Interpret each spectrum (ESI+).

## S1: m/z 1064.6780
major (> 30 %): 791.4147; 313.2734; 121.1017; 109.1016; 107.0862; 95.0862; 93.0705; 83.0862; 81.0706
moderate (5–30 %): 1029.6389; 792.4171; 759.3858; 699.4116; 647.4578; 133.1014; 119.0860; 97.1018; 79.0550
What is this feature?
Low-mass fragments fit 121.1017 C9H13+, 109.1016 C8H13+, 95.0862 C7H11+, 93.0705 C7H9+, 81.0706 C6H9+. It comes off at 877 s.

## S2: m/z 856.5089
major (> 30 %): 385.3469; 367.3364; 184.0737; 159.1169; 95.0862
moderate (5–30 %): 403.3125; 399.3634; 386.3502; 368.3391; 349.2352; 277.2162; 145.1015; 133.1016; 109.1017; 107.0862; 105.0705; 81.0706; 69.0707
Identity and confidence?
Low-mass fragments fit 109.1017 C8H13+, 105.0705 C8H9+, 95.0862 C7H11+, 81.0706 C6H9+, 69.0707 C5H9+. It comes off at 883 s.

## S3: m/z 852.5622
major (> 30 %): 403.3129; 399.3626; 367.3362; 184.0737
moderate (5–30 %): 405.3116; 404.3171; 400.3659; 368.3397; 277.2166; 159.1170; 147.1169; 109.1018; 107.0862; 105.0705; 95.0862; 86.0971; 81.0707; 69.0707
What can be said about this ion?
Low-mass fragments fit 109.1018 C8H13+, 95.0862 C7H11+, 86.0971 C5H12N+, 81.0707 C6H9+, 69.0707 C5H9+. It comes off at 884 s.

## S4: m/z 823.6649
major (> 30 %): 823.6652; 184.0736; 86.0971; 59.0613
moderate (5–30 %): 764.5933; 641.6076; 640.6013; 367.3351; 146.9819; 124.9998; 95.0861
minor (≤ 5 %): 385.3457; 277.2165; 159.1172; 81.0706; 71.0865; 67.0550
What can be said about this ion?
Precursor loses C3H9N to 764.5933. Peaks explained: 86.0971 C5H12N+, 59.0613 C2H7N2+. Tentative composition C46H93N2NaO6P+. (p = 0.66). It comes off at 884 s.

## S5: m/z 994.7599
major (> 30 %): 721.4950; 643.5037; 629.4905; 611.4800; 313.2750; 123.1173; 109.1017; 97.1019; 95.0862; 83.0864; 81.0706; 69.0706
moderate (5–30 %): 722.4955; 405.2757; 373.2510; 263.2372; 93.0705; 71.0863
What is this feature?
Low-mass fragments fit 109.1017 C8H13+, 97.1019 C7H13+, 95.0862 C7H11+, 83.0864 C6H11+, 81.0706 C6H9+. It comes off at 884 s.

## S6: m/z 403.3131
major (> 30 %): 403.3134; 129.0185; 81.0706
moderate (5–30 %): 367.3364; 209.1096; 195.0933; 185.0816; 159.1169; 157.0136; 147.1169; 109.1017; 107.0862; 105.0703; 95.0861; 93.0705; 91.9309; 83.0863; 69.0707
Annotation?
Precursor loses HCl to 367.3364. Low-mass fragments fit 109.1017 C8H13+, 107.0862 C8H11+, 95.0861 C7H11+, 81.0706 C6H9+, 69.0707 C5H9+. It comes off at 885 s.

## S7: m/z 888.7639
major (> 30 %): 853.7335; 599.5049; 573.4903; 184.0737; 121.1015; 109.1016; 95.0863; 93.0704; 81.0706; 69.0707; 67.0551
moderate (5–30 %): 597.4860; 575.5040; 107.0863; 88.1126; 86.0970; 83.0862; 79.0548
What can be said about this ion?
Precursor loses H2O + NH3 to 853.7335. Low-mass fragments fit 121.1015 C9H13+, 95.0863 C7H11+, 93.0704 C7H9+, 81.0706 C6H9+, 67.0551 C5H7+. It comes off at 885 s.

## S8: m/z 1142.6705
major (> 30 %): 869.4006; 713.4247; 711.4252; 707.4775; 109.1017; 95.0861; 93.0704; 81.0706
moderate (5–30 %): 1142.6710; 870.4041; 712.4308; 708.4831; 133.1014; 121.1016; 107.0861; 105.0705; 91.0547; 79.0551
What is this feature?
Low-mass fragments fit 109.1017 C8H13+, 95.0861 C7H11+, 93.0704 C7H9+, 81.0706 C6H9+, 79.0551 C6H7+. It comes off at 885 s.

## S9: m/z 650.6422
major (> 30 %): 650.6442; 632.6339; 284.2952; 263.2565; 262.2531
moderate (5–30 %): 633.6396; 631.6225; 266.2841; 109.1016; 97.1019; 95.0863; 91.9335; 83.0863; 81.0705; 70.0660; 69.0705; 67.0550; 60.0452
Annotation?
Precursor loses H2O to 632.6339. Assigned ions: 632.6339 C42H82NO2+, 284.2952 C18H38NO+. Likely formula C42H83NO3 ([M+H]+, ion C42H84NO3+). (p = 0.98). It comes off at 886 s.

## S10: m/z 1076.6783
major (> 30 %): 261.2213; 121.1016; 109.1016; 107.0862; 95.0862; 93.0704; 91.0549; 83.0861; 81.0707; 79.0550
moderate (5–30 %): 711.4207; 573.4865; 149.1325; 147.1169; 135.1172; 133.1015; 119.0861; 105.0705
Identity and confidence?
Low-mass fragments fit 109.1016 C8H13+, 95.0862 C7H11+, 93.0704 C7H9+, 81.0707 C6H9+, 79.0550 C6H7+. It comes off at 888 s.

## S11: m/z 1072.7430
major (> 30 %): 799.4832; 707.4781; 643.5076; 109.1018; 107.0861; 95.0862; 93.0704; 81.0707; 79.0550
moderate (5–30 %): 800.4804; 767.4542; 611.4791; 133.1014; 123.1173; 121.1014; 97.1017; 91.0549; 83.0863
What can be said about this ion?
Low-mass fragments fit 109.1018 C8H13+, 95.0862 C7H11+, 93.0704 C7H9+, 81.0707 C6H9+, 79.0550 C6H7+. It comes off at 889 s.

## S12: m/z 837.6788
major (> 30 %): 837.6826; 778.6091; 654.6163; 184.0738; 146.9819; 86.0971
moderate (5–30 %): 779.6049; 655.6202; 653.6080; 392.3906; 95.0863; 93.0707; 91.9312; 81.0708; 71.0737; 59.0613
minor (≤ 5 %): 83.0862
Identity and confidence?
Precursor loses C3H9N to 778.6091. Fragment formulas: 779.6049 C43H85N2NaO6P+, 778.6091 C44H86NNaO6P+, 86.0971 C5H12N+. Likely formula C47H95N2O6P ([M+Na]+, ion C47H95N2NaO6P+). (p = 0.88). It comes off at 890 s.

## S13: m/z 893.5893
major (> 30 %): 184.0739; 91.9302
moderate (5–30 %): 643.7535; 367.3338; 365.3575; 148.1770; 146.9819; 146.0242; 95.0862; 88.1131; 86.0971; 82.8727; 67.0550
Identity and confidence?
Low-mass fragments fit 95.0862 C7H11+, 88.1131 C5H14N+, 86.0971 C5H12N+, 67.0550 C5H7+. It comes off at 890 s.

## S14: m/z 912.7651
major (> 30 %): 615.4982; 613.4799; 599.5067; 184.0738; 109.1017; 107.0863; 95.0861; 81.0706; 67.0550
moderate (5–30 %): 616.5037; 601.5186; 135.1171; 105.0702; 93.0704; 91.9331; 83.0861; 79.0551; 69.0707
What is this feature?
Low-mass fragments fit 109.1017 C8H13+, 107.0863 C8H11+, 95.0861 C7H11+, 81.0706 C6H9+, 67.0550 C5H7+. It comes off at 890 s.

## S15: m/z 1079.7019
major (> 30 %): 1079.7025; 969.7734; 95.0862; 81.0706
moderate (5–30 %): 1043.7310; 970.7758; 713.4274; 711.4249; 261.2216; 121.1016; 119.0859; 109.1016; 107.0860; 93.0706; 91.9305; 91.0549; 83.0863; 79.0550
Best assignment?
Precursor loses HCl to 1043.7310. Low-mass fragments fit 109.1016 C8H13+, 95.0862 C7H11+, 93.0706 C7H9+, 81.0706 C6H9+, 79.0550 C6H7+. It comes off at 895 s.

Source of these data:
Source: Homo sapiens
Mass spectrometer: Q-Exactive
Preparation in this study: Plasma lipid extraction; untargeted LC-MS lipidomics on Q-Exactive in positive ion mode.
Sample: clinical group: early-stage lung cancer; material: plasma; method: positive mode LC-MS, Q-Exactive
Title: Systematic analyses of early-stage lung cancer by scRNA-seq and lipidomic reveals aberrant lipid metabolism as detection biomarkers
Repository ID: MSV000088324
